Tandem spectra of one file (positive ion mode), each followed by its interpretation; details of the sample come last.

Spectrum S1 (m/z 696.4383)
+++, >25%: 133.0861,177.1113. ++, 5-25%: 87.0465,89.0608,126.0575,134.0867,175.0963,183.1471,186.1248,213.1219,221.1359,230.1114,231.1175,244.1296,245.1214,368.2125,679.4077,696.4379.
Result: [M+NH4]+ of C30H62O16; best candidate, uncertain: HO-PEG15-OH, OCCOCCOCCOCCOCCOCCOCCOCCOCCOCCOCCOCCOCCOCCOCCO. Likely class: Organooxygen compounds. It comes off at 3.5 min.
Candidates for C30H62O16 [M+NH4]+, with the chance of each: HO-PEG15-OH, OCCOCCOCCOCCOCCOCCOCCOCCOCCOCCOCCOCCOCCOCCOCCO, p=68% | something else, p=32%
Fragment ions: 89.0608 = C4H9O2+ | 133.0861 = C6H13O3+ | 175.0963 = C8H15O4+ | 177.1113 = C8H17O4+ | 221.1359 = C10H21O5+ | 679.4077 = C30H63O16+ (loss of NH3) | 696.4379 = C30H66NO16+ precursor

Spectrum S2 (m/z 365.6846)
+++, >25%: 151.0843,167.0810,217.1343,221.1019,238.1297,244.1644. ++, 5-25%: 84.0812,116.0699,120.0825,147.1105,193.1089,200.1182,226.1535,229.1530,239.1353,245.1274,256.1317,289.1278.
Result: Fragments with one fitting formula: 116.0699 C5H10NO2+, 84.0812 C5H10N+. Formula: undetermined. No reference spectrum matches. It comes off at 3.5 min.

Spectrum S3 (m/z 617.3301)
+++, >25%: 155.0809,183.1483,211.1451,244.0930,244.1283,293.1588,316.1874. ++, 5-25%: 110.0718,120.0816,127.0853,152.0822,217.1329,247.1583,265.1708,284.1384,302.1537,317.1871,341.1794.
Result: Ion formula probably C30H45N6O8+. It comes off at 3.5 min.
Fragment ions: 110.0718 = C5H8N3+ | 120.0816 = C8H10N+ | 152.0822 = C7H10N3O+ | 155.0809 = C7H11N2O2+ | 183.1483 = C10H19N2O+ | 211.1451 = C11H19N2O2+ | 217.1329 = C13H17N2O+ | 244.0930 = C9H14N3O5+ | 244.1283 = C10H18N3O4+ | 247.1583 = C13H19N4O+ | 265.1708 = C18H21N2+

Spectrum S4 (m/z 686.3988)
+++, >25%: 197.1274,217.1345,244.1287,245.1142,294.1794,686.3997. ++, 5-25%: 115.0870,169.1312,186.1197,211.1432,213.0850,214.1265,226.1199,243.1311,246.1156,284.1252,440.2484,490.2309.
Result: Tentatively CCC(C)C(NC(=O)C1CCCN1C(=O)C(Cc1ccccc1)NC(=O)C1CCCN1C(=O)CNC(=O)C(N)CCCNC(=N)N)C(=O)O or a related isomer (C33H51N9O7, [M+H]+). Likely class: Polypeptides. A better scan would help confirm this. It comes off at 3.5 min.
Candidates for C33H51N9O7 [M+H]+, with the chance of each: CCC(C)C(NC(=O)C1CCCN1C(=O)C(Cc1ccccc1)NC(=O)C1CCCN1C(=O)CNC(=O)C(N)CCCNC(=N)N)C(=O)O, p=66% | something else, p=34%
Fragment ions: 115.0870 = C5H11N2O+ | 217.1345 = C13H17N2O+ | 226.1199 = C10H16N3O3+ | 490.2309 = C23H32N5O7+ | 686.3997 = C33H52N9O7+ precursor

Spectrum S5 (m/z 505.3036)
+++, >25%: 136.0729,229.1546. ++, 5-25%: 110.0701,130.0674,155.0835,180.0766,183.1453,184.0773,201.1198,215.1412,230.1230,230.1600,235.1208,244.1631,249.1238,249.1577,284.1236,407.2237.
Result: Tentatively CCC(C)C(NC(=O)C1CCCN1C(=O)C(NC(=O)C(N)Cc1ccc(O)cc1)C(C)CC)C(=O)O or a related isomer (C26H40N4O6, [M+H]+). A better scan would help confirm this. It comes off at 3.5 min.
Candidates for C26H40N4O6 [M+H]+, with the chance of each: CCC(C)C(NC(=O)C1CCCN1C(=O)C(NC(=O)C(N)Cc1ccc(O)cc1)C(C)CC)C(=O)O, p=34% | CCC(C)C(NC(=O)C1CCCN1C(=O)C(CC(C)C)NC(=O)C(N)Cc1ccc(O)cc1)C(=O)O (in silico), p=3% | something else, p=63%
Fragment ions: 110.0701 = C5H8N3+ | 180.0766 = C8H10N3O2+ | 184.0773 = C12H10NO+ | 229.1546 = C11H21N2O3+ | 244.1631 = C11H22N3O3+ | 249.1238 = C13H17N2O3+ | 284.1236 = C12H18N3O5+

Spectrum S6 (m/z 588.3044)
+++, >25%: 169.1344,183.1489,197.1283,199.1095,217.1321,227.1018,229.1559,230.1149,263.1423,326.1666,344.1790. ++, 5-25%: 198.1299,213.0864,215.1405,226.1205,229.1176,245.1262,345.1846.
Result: Tentatively CC(C)C(NC(=O)C1CCCN1)C(=O)NC(CCC(=O)O)C(=O)N1CCCC1C(=O)NC(Cc1ccccc1)C(=O)O or a related isomer (C29H41N5O8, [M+H]+). A better scan would help confirm this. It comes off at 3.5 min.
Fragment ions: 169.1344 = C9H17N2O+ | 183.1489 = C10H19N2O+ | 197.1283 = C10H17N2O2+ | 198.1299 = C14H16N+ | 213.0864 = C9H13N2O4+ | 215.1405 = C10H19N2O3+ | 227.1018 = C10H15N2O4+ | 229.1176 = C10H17N2O4+ | 229.1559 = C11H21N2O3+ | 263.1423 = C19H19O+ | 326.1666 = C10H24N5O7+

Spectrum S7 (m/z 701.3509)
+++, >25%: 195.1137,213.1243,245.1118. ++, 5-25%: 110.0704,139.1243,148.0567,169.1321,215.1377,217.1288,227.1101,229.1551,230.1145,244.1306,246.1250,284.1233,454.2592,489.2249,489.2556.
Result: Ion formula probably C34H49N6O10+. A better scan would help confirm this. It comes off at 3.5 min.
Fragment ions: 110.0704 = C5H8N3+ | 139.1243 = C8H15N2+ | 195.1137 = C10H15N2O2+ | 213.1243 = C10H17N2O3+ | 217.1288 = C8H17N4O3+ | 229.1551 = C11H21N2O3+ | 230.1145 = C9H16N3O4+

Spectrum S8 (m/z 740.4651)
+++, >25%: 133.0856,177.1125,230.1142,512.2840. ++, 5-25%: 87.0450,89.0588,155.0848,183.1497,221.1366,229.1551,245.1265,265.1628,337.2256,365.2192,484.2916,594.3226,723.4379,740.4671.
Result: [M+NH4]+ of C32H66O17; best candidate, uncertain: HO-PEG16-OH, OCCOCCOCCOCCOCCOCCOCCOCCOCCOCCOCCOCCOCCOCCOCCOCCO. It comes off at 3.5 min.
Candidates for C32H66O17 [M+NH4]+, with the chance of each: HO-PEG16-OH, OCCOCCOCCOCCOCCOCCOCCOCCOCCOCCOCCOCCOCCOCCOCCOCCO, p=64% | something else, p=36%
Fragment ions: 87.0450 = C4H7O2+ | 89.0588 = C4H9O2+ | 133.0856 = C6H13O3+ | 155.0848 = C12H11+ | 177.1125 = C8H17O4+ | 221.1366 = C10H21O5+ | 265.1628 = C12H25O6+ | 365.2192 = C17H33O8+ | 723.4379 = C32H67O17+ (loss of NH3) | 740.4671 = C32H70NO17+ precursor

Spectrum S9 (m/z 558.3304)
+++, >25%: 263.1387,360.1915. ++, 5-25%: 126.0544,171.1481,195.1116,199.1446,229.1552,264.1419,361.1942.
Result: [M+H]+ of C29H43N5O6; probably CC(C)C(N)C(=O)NC(C(=O)N1CCCC1C(=O)N1CCCC1C(=O)NC(Cc1ccccc1)C(=O)O)C(C)C or a near isomer. It comes off at 3.5 min.
Candidates for C29H43N5O6 [M+H]+, with the chance of each: CC(C)C(N)C(=O)NC(C(=O)N1CCCC1C(=O)N1CCCC1C(=O)NC(Cc1ccccc1)C(=O)O)C(C)C, p=78% | something else, p=22%
Fragment ions: 126.0544 = C6H8NO2+ | 195.1116 = C10H15N2O2+ | 199.1446 = C10H19N2O2+ | 229.1552 = C11H21N2O3+ | 263.1387 = C14H19N2O3+

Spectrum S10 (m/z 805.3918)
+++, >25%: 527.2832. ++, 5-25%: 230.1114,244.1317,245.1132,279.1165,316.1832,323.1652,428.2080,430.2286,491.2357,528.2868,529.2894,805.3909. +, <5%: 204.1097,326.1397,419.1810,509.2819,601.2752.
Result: Likely formula C37H56N8O10S ([M+H]+, ion C37H57N8O10S+). A better scan would help confirm this. It comes off at 3.5 min.
Candidates for C37H56N8O10S [M+H]+, with the chance of each: CSCCC(N)C(=O)NC(Cc1ccccc1)C(=O)N1CCCC1C(=O)N1CCCC1C(=O)NC(CCC(N)=O)C(=O)NC(CO)C(=O)NC(C(=O)O)C(C)C (in silico), p=15% | something else, p=85%
Fragment ions: 204.1097 = C6H14N5O3+ | 805.3909 = C37H57N8O10S+ precursor

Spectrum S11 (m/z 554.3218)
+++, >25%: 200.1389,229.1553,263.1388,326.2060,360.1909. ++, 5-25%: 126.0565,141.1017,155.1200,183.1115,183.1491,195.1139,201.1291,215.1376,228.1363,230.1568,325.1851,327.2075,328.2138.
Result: Ion formula probably C26H44N5O8+. It comes off at 3.5 min.
Fragment ions: 126.0565 = C6H8NO2+ | 141.1017 = C7H13N2O+ | 183.1491 = C10H19N2O+ | 195.1139 = C10H15N2O2+ | 200.1389 = C9H18N3O2+ | 201.1291 = C14H17O+ | 229.1553 = C11H21N2O3+ | 263.1388 = C14H19N2O3+

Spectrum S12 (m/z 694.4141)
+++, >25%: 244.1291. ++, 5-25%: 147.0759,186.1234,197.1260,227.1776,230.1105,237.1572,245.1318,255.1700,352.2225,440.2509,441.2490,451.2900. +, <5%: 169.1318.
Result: Likely formula C33H55N7O9 ([M+H]+, ion C33H56N7O9+). It comes off at 3.5 min.
Fragment ions: 147.0759 = C5H11N2O3+ | 186.1234 = C8H16N3O2+ | 197.1260 = C5H17N4O4+ | 255.1700 = C13H23N2O3+

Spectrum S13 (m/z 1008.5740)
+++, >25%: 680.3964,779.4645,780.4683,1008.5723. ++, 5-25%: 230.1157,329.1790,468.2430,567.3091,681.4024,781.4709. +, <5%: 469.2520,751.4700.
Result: Tentatively CCC(C)C(NC(=O)C(CCC(=O)O)NC(=O)C(CC(C)C)NC(=O)C(CCC(N)=O)NC(=O)C1CCCN1C(=O)C(N)C(C)C)C(=O)NC(C(=O)N1CCCC1C(=O)NC(CC(N)=O)C(=O)O)C(C)C or a related isomer (C46H77N11O14, [M+H]+). It comes off at 3.5 min.
Candidates for C46H77N11O14 [M+H]+, with the chance of each: CCC(C)C(NC(=O)C(CCC(=O)O)NC(=O)C(CC(C)C)NC(=O)C(CCC(N)=O)NC(=O)C1CCCN1C(=O)C(N)C(C)C)C(=O)NC(C(=O)N1CCCC1C(=O)NC(CC(N)=O)C(=O)O)C(C)C, p=62% | something else, p=38%

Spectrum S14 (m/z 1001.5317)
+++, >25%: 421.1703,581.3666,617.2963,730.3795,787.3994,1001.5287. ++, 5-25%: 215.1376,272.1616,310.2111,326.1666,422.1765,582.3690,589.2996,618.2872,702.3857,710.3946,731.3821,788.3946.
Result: Tentatively CC(C)CC(NC(=O)C(NC(=O)C1CCCN1C(=O)C(CCC(=O)O)NC(=O)C(CCC(N)=O)NC(=O)C(N)Cc1ccc(O)cc1)C(C)C)C(=O)NCC(=O)N1CCCC1C(=O)NC(C(=O)O)C(C)C or a related isomer (C47H72N10O14, [M+H]+). Likely class: Carboxylic acids and derivatives. It comes off at 3.6 min.
Candidates for C47H72N10O14 [M+H]+, with the chance of each: CC(C)CC(NC(=O)C(NC(=O)C1CCCN1C(=O)C(CCC(=O)O)NC(=O)C(CCC(N)=O)NC(=O)C(N)Cc1ccc(O)cc1)C(C)C)C(=O)NCC(=O)N1CCCC1C(=O)NC(C(=O)O)C(C)C, p=43% | something else, p=57%

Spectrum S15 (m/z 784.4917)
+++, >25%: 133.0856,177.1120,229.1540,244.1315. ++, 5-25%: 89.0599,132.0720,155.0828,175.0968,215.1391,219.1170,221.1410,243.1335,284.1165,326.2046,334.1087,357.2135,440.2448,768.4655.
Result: Ion formula probably C34H74NO18+. It comes off at 3.6 min.
Fragment ions: 89.0599 = C4H9O2+ | 133.0856 = C6H13O3+ | 175.0968 = C8H15O4+ | 177.1120 = C8H17O4+ | 219.1170 = C17H15+ | 244.1315 = C15H18NO2+ | 334.1087 = C20H16NO4+ | 357.2135 = C15H33O9+ | 768.4655 = C33H70NO18+ (loss of CH4)

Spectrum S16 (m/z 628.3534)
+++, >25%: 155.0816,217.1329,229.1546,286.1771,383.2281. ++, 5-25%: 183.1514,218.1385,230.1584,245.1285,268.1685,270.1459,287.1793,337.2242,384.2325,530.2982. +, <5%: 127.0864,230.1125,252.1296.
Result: Tentatively Isoleucine, L-prolyl-phenylalanyl-prolylglycyl-prolyl-, CCC(C)C(NC(=O)C1CCCN1C(=O)CNC(=O)C1CCCN1C(=O)C(Cc1ccccc1)NC(=O)C1CCCN1)C(=O)O or a related isomer (C32H46N6O7, [M+H]+). Likely class: Polypeptides. What was isolated is the M+1 isotope of that ion. It comes off at 3.6 min.

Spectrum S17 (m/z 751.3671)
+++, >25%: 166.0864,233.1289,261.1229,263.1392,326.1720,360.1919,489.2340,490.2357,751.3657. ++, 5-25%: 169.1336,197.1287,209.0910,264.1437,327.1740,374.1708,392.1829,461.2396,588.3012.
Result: [M+H]+ of C38H50N6O10; probably CC(C)C(NC(=O)C1CCCN1C(=O)C(N)Cc1ccc(O)cc1)C(=O)NC(CCC(=O)O)C(=O)N1CCCC1C(=O)NC(Cc1ccccc1)C(=O)O or a near isomer. Likely class: Carboxylic acids and derivatives. It comes off at 3.6 min.
Candidates for C38H50N6O10 [M+H]+, with the chance of each: CC(C)C(NC(=O)C1CCCN1C(=O)C(N)Cc1ccc(O)cc1)C(=O)NC(CCC(=O)O)C(=O)N1CCCC1C(=O)NC(Cc1ccccc1)C(=O)O, p=77% | something else, p=23%
Fragment ions: 166.0864 = C9H12NO2+ | 169.1336 = C9H17N2O+ | 197.1287 = C10H17N2O2+ | 209.0910 = C10H13N2O3+ | 233.1289 = C13H17N2O2+ | 261.1229 = C14H17N2O3+ | 263.1392 = C14H19N2O3+ | 751.3657 = C38H51N6O10+ precursor

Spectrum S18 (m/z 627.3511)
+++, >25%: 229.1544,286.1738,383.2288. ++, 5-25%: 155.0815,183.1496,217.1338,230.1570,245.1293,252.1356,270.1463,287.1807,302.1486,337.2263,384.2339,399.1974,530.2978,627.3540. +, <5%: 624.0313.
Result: [M+H]+ of C32H46N6O7; probably Isoleucine, L-prolyl-phenylalanyl-prolylglycyl-prolyl-, CCC(C)C(NC(=O)C1CCCN1C(=O)CNC(=O)C1CCCN1C(=O)C(Cc1ccccc1)NC(=O)C1CCCN1)C(=O)O or a near isomer. Likely class: Polypeptides. It comes off at 3.6 min.
Candidates for C32H46N6O7 [M+H]+, with the chance of each: Isoleucine, L-prolyl-phenylalanyl-prolylglycyl-prolyl-, CCC(C)C(NC(=O)C1CCCN1C(=O)CNC(=O)C1CCCN1C(=O)C(Cc1ccccc1)NC(=O)C1CCCN1)C(=O)O, p=70% | CC(C)CC(NC(=O)C1CCCN1C(=O)CNC(=O)C1CCCN1C(=O)C(Cc1ccccc1)NC(=O)C1CCCN1)C(=O)O (in silico), p=3% | something else, p=27%
Fragment ions: 155.0815 = C7H11N2O2+ | 183.1496 = C10H19N2O+ | 217.1338 = C13H17N2O+ | 229.1544 = C11H21N2O3+ | 245.1293 = C14H17N2O2+ | 399.1974 = C16H27N6O6+ | 530.2978 = C27H40N5O6+ (loss of C5H7NO) | 627.3540 = C32H47N6O7+ precursor

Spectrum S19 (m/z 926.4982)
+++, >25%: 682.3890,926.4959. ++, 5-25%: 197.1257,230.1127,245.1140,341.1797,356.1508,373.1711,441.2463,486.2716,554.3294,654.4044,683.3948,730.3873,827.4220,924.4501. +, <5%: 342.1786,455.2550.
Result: Likely formula C45H67N9O12 ([M+H]+, ion C45H68N9O12+). A better scan would help confirm this. It comes off at 3.6 min.

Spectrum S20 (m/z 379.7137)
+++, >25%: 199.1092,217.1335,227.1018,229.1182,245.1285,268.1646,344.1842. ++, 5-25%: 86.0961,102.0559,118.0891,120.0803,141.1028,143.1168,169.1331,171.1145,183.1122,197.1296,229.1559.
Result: Fragments with one fitting formula: 102.0559 C4H8NO2+, 86.0961 C5H12N+. Formula: undetermined. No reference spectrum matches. It comes off at 3.6 min.

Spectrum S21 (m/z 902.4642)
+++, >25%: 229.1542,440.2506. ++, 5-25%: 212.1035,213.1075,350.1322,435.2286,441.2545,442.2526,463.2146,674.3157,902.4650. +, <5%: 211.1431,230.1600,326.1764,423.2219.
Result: Tentatively CCC(C)C(NC(=O)C1CCCN1C(=O)C(CC(N)=O)NC(=O)C1CCCN1C(=O)C(NC(=O)C(CC(=O)O)NC(=O)C(CO)NC(=O)C(N)Cc1ccccc1)C(C)CC)C(=O)O or a related isomer (C42H63N9O13, [M+H]+). Likely class: Peptidomimetics. It comes off at 3.6 min.
Candidates for C42H63N9O13 [M+H]+, with the chance of each: CCC(C)C(NC(=O)C1CCCN1C(=O)C(CC(N)=O)NC(=O)C1CCCN1C(=O)C(NC(=O)C(CC(=O)O)NC(=O)C(CO)NC(=O)C(N)Cc1ccccc1)C(C)CC)C(=O)O, p=28% | something else, p=72%
Fragment ions: 212.1035 = C9H14N3O3+ | 902.4650 = C42H64N9O13+ precursor

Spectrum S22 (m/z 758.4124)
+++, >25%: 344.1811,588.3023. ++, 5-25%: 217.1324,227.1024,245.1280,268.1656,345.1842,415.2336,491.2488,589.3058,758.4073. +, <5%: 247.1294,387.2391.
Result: Likely formula C37H55N7O10 ([M+H]+, ion C37H56N7O10+). Likely class: Carboxylic acids and derivatives. It comes off at 3.6 min.
Candidates for C37H55N7O10 [M+H]+, with the chance of each: CC(NC(=O)C(N)C(C)C)C(=O)N1CCCC1C(=O)NC(Cc1ccccc1)C(=O)N1CCCC1C(=O)NC(CCC(=O)O)C(=O)NC(C(=O)O)C(C)C (in silico), p=22% | something else, p=78%
Fragment ions: 217.1324 = C13H17N2O+ | 245.1280 = C14H17N2O2+ | 268.1656 = C13H22N3O3+ | 758.4073 = C37H56N7O10+ precursor

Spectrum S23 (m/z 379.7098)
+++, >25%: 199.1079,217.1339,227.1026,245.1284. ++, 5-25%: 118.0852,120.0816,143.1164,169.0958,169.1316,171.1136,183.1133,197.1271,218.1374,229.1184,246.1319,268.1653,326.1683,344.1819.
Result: Fragments with one fitting formula: 118.0852 C5H12NO2+. Formula: undetermined. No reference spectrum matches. It comes off at 3.6 min.

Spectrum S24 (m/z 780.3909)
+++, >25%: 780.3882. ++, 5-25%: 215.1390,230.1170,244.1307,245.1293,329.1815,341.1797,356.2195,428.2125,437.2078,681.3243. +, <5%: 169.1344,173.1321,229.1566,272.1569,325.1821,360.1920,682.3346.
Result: Likely formula C37H55N7O10 ([M+Na]+, ion C37H55N7NaO10+). This ion alone may not settle the call. It comes off at 3.6 min.
Fragment ions: 169.1344 = C9H17N2O+ | 780.3882 = C37H55N7NaO10+ precursor

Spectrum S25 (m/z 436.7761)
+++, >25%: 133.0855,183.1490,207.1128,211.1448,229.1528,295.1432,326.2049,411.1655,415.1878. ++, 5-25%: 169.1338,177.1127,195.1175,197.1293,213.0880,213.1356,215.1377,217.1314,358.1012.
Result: Formula: undetermined. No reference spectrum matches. It comes off at 3.7 min.

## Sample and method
Instrument: maXis
This injection: treatment: Cholic acid; setting: bioreactor; time: 6 h
Data set: Bile Acid Bioreactor Samples
